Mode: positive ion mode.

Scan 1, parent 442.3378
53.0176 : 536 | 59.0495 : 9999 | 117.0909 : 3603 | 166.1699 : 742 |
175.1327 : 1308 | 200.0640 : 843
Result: Likely PPG (7), CC(O)COC(C)COC(C)COC(C)COC(C)COC(C)COC(C)CO (C21H44O8, [M+NH4]+). Class: Organooxygen compounds. Confidence 0.83. Elutes at 4.2 min.
Annotated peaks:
- 59.0495 C3H7O+
- 117.0909 C6H13O2+
- 175.1327 C9H19O3+
Candidates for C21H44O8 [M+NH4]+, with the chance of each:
- 83% PPG (7), CC(O)COC(C)COC(C)COC(C)COC(C)COC(C)COC(C)CO
- 3% CC(O)COCC(C)OCC(C)OCC(C)OCC(C)OCC(C)OCC(C)O
- 14% something else

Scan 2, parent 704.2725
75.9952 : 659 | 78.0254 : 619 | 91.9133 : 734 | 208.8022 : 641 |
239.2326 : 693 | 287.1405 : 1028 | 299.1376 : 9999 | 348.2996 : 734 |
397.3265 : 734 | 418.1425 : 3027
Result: Ranked ion formulas (unconfirmed): C36H42ClF3N3O6+ 0.84. If right, neutral C36H41ClF3N3O6, [M+H]+. Elutes at 5.6 min.

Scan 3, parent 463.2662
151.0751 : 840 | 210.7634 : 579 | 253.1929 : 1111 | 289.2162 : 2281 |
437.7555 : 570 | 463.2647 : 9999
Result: Ranked ion formulas (unconfirmed): C24H40NaO7+ 0.35. Elutes at 5.7 min.

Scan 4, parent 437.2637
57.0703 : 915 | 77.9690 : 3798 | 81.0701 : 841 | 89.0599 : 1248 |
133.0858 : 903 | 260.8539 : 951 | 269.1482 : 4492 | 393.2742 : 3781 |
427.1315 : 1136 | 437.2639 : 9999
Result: Mass differences fit CO2 to 393.2742. Small ions: 133.0858 C6H13O3+, 89.0599 C4H9O2+, 81.0701 C6H9+, 57.0703 C4H9+. Elutes at 7.5 min.

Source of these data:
Organism or sample type: Homo sapiens
Acquired on: Q Exactive
Sample metadata: sampling clock time: 5:20; clinical group: sleep deprivation; method: C18 positive mode Q Exactive; extract: methanol-water (4:1); time: Visit1; material: blood plasma
Project: ONR Primary - Human-Plasma
